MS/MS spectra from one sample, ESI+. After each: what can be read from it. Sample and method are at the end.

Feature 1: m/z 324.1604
strong (>30%): 278.118 [C18H16NO2+] 308.129 [C19H18NO3+] 266.082 [C16H12NO3+] 324.159 [C20H22NO3+ precursor] 293.140 281.104 [C17H15NO3+•] 294.113 [C18H16NO3+]
medium (5-30%): 309.134 210.092 [C14H12NO+] 279.122 238.086 [C15H12NO2+] 251.095 [C16H13NO2+•] 266.117 [C17H16NO2+] 295.119
Annotation: Ion C20H22NO3+, likely [M+H]+ of C20H21NO3; structure open. Observed at 420 s.
Candidates for C20H21NO3 [M+H]+, with the chance of each: Koenigicine, COc1cc2[nH]c3c4c(c(C)cc3c2cc1OC)OC(C)(C)C=C4, p=0.44; Mukonicine, COc1cc(OC)c2[nH]c3c4c(c(C)cc3c2c1)OC(C)(C)C=C4, p=0.10; 3,8-dimethoxy-6,6,11-trimethylchromeno[4,3-b]indole, COc1ccc2c(c1)OC(C)(C)c1c-2n(C)c2ccc(OC)cc12, p=0.03; none of these, p=0.43

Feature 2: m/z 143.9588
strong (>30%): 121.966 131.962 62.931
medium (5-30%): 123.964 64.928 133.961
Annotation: Likely inorganic or metal-containing ion. Observed at 662 s.

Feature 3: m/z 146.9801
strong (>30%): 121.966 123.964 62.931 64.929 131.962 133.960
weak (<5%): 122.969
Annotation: Likely inorganic or metal-containing ion. Observed at 707 s.

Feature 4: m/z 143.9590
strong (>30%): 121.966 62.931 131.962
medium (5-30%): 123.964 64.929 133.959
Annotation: Likely inorganic or metal-containing ion. Observed at 671 s.

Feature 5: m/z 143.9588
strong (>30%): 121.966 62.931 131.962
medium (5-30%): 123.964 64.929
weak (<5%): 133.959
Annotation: Likely inorganic or metal-containing ion. Observed at 735 s.

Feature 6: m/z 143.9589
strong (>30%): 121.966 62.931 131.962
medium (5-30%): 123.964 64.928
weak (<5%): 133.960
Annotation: Likely inorganic or metal-containing ion. Observed at 739 s.

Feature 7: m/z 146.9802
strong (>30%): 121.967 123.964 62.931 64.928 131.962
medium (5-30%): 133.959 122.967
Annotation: Likely inorganic or metal-containing ion. Observed at 676 s.

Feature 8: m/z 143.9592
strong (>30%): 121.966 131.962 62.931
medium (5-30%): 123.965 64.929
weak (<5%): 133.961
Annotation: Likely inorganic or metal-containing ion. Observed at 734 s.

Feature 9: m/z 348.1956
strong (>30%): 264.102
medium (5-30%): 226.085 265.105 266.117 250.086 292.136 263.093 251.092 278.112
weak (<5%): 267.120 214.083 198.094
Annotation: Candidate ion formulas, none certain: C23H26NO2+, score 0.40; C15H30N3O4S+, score 0.31. Observed at 473 s.

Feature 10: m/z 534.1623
strong (>30%): 372.108 [C19H18NO7+] 355.082 [C19H15O7+] 163.039 [C9H7O3+]
medium (5-30%): 373.108 356.085 354.100 145.024 343.084 337.094
weak (<5%): 374.111 355.176 164.039
Annotation: Ion C25H28NO12+, likely [M+H]+ of C25H27NO12; structure open. Observed at 212 s.

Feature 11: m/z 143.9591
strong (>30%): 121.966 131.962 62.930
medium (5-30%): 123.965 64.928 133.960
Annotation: Likely inorganic or metal-containing ion. Observed at 672 s.

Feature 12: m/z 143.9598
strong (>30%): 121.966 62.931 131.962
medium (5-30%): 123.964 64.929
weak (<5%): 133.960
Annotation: Likely inorganic or metal-containing ion. Observed at 737 s.

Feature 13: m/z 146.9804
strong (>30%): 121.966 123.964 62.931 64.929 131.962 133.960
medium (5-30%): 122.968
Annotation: Likely inorganic or metal-containing ion. Observed at 642 s.

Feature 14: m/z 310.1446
strong (>30%): 252.066 [C15H10NO3+] 263.093 [C17H13NO2+•] 278.118 [C18H16NO2+] 267.089 [C16H13NO3+•] 310.144 [C19H20NO3+ precursor] 294.112 [C18H16NO3+] 280.099 250.123 [C17H16NO+] 236.070 [C15H10NO2+]
medium (5-30%): 279.090 295.118 264.099 252.098 279.124
Annotation: Ion C19H20NO3+, likely [M+H]+ of C19H19NO3; structure open. Observed at 400 s.
Candidates for C19H19NO3 [M+H]+, with the chance of each: Koenigine, COc1cc2c(cc1O)[nH]c1c3c(c(C)cc12)OC(C)(C)C=C3, p=0.21; none of these, p=0.79

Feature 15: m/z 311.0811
strong (>30%): 156.076 [C6H10N3O2+] 108.045 [C6H6NO+] 156.012 [C6H6NO2S+]
medium (5-30%): 311.080 [C12H15N4O4S+ precursor] 92.051 154.061 [C6H8N3O2+] 245.105 155.068 157.080 173.060 141.055 [C7H9O3+] 218.025 127.052
weak (<5%): 230.082
Annotation: [M+H]+ of C12H14N4O4S, probably Sulfadimethoxine, COc1cc(NS(=O)(=O)c2ccc(N)cc2)nc(OC)n1. Likely class: Benzene and substituted derivatives. Observed at 264 s.
Candidates for C12H14N4O4S [M+H]+, with the chance of each: Sulfadimethoxine, COc1cc(NS(=O)(=O)c2ccc(N)cc2)nc(OC)n1, p=0.79; sulphamoprine, COc1cc(OC)nc(NS(=O)(=O)c2ccc(N)cc2)n1, p=0.09; Sulfadoxine, COc1ncnc(NS(=O)(=O)c2ccc(N)cc2)c1OC, p=0.05; none of these, p=0.07

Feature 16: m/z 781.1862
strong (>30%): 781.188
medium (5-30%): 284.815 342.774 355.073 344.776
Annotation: Likely siloxane background ion. A better scan would help confirm this. Observed at 632 s.

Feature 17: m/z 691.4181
strong (>30%): 257.151 [C15H22NaO2+] 357.204 [C20H30NaO4+]
medium (5-30%): 358.207 258.155 275.162 [C15H24NaO3+] 123.041 [C5H8NaO2+]
Annotation: Ion formula probably C40H60NaO8+. Likely class: Prenol lipids. Observed at 424 s.

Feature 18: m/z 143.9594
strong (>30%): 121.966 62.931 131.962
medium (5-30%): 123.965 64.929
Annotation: Likely inorganic or metal-containing ion. Observed at 656 s.

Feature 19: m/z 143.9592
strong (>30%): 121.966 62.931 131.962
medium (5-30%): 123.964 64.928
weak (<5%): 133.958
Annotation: Likely inorganic or metal-containing ion. Observed at 701 s.

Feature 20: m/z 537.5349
strong (>30%): 282.280 [C18H36NO+]
medium (5-30%): 299.307 283.283 281.297 300.308
weak (<5%): 537.537 [C34H69N2O2+ precursor]
Annotation: [M+H]+ of C34H68N2O2; a weak lead is N-[2-(hexadecanoylamino)ethyl]hexadecanamide, CCCCCCCCCCCCCCCC(=O)NCCNC(=O)CCCCCCCCCCCCCCC or something close to it. Likely class: Fatty Acyls. Observed at 717 s.
Candidates for C34H68N2O2 [M+H]+, with the chance of each: N-[2-(hexadecanoylamino)ethyl]hexadecanamide, CCCCCCCCCCCCCCCC(=O)NCCNC(=O)CCCCCCCCCCCCCCC, p=0.68; none of these, p=0.32

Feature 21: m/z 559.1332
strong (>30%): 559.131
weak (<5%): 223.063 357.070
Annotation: Likely siloxane background ion. Observed at 537 s.

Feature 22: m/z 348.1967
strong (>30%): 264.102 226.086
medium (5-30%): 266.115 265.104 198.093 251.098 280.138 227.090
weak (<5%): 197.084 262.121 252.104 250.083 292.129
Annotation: Candidate ion formulas, none certain: C23H26NO2+, score 0.69. If right, neutral C23H25NO2, [M+H]+. Assuming C23H26NO2+: assigned ions: 264.102 C17H14NO2+, 226.086 C14H12NO2+. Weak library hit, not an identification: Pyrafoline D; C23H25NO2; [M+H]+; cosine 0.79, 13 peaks. Observed at 471 s.

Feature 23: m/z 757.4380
strong (>30%): 451.270 [C25H39O7+] 289.216 [C19H29O2+] 271.206 [C19H27O+] 595.387 253.195 [C19H25+] 452.273
medium (5-30%): 757.437 [C39H65O14+ precursor] 596.386 290.219 161.131 145.049 [C6H9O4+] 272.205 115.077 127.040
Annotation: [M+H]+ of C39H64O14; a weak lead is CC1CCC2(OC1)OC1CC3C4CC(OC5OC(CO)C(OC6OC(CO)C(O)C(O)C6O)C(O)C5O)C5CC(O)CCC5(C)C4CCC3(C)C1C2C or something close to it. Likely class: Steroids and steroid derivatives. Observed at 252 s.

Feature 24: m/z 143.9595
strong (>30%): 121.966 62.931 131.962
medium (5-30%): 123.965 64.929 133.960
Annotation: Likely inorganic or metal-containing ion. Observed at 659 s.

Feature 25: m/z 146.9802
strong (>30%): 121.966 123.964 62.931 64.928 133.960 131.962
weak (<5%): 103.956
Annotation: Likely inorganic or metal-containing ion. Observed at 611 s.

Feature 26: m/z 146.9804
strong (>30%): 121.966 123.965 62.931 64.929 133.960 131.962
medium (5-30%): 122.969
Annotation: Likely inorganic or metal-containing ion. Observed at 737 s.

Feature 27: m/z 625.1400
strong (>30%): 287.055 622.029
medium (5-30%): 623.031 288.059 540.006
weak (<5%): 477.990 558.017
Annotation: Ion C27H29O17+, likely [M+H]+ of C27H28O17; structure open. Much of the strong signal is not assigned to this ion. Observed at 215 s.

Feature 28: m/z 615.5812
strong (>30%): 615.580 [C38H76N2NaO2+ precursor] 559.517 [C34H68N2NaO2+]
medium (5-30%): 560.521 158.965
Annotation: [M+Na]+ of C38H76N2O2; a weak lead is CCCCCCCCCCCCCCCCCC(=O)NCCNC(=O)CCCCCCCCCCCCCCCCC or something close to it. Likely class: Fatty Acyls. This ion alone may not settle the call. Observed at 719 s.

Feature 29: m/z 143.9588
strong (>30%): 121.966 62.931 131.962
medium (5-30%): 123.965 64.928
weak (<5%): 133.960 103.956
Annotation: Likely inorganic or metal-containing ion. Observed at 722 s.

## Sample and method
Source given for the study: food metagenome
Acquired on: maXis
Extract: ethanol-water (19:1)
Method: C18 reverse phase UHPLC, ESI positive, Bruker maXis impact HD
Material: spice_mix_indian
Setting: solid material, frozen
Food category: food_source_plant
Study: GFOP - Food - Beverage - Data set 1
MassIVE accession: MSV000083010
